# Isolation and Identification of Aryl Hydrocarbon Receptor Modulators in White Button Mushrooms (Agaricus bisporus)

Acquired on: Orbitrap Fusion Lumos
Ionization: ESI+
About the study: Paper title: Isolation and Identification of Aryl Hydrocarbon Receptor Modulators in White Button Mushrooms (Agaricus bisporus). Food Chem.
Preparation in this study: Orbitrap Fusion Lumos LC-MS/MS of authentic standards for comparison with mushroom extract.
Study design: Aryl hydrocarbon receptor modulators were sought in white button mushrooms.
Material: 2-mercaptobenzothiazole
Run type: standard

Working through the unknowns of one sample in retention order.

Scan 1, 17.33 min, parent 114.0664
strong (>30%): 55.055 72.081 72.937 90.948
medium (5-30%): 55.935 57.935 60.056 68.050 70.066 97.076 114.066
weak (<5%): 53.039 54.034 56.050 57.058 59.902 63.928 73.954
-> Tentative composition C4H8N3O+. The call may need more than this one scan. Much of the strong signal is not assigned to this ion.

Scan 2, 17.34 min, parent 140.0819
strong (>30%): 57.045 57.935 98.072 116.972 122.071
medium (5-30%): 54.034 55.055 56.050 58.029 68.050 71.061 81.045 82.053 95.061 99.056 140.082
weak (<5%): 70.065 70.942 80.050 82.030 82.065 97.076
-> Likely formula C6H9N3O ([M+H]+, ion C6H10N3O+). (p = 0.86).
Structure candidates for C6H9N3O [M+H]+, most likely first: 4-Amino-5-hydroxymethyl-2-methylpyrimidine, Cc1ncc(CO)c(=N)[nH]1 7%; N-(1-methylpyrazol-4-yl)acetamide, CC(=O)Nc1cnn(C)c1 4%; N-(5-methyl-1H-pyrazol-4-yl)acetamide, CC(=O)Nc1cn[nH]c1C 3%; not listed 86%
Annotated peaks: m/z 54.034 C3H4N+ (C3H6N2O lost); m/z 55.055 C4H7+ (C2H3N3O lost); m/z 56.050 C3H6N+ (C3H4N2O lost); m/z 57.045 C2H5N2+ (C4H5NO lost); m/z 58.029 C2H4NO+ (C4H6N2 lost); m/z 68.050 C4H6N+ (C2H4N2O lost); m/z 70.065 C4H8N+ (C2H2N2O lost); m/z 71.061 C3H7N2+ (C3H3NO lost); m/z 81.045 C4H5N2+ (C2H5NO lost); m/z 95.061 C5H7N2+ (CH3NO lost); m/z 97.076 C5H9N2+ (HNCO lost); m/z 98.072 C4H8N3+ (C2H2O lost); m/z 99.056 C4H7N2O+ (C2H3N lost); m/z 122.071 C6H8N3+ (H2O lost); m/z 140.082 precursor

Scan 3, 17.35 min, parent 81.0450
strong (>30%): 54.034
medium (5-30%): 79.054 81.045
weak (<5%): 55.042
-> Tentative composition C4H5N2+. A better scan would help confirm this. (p = 0.87).
Structure candidates for C4H4N2 [M+H]+, most likely first: Pyrazine, c1cnccn1 23%; Pyrimidine, c1cncnc1 13%; Pyridazine, c1ccnnc1 4%; not listed 60%
Annotated peaks: m/z 54.034 C3H4N+ (HCN lost); m/z 81.045 precursor
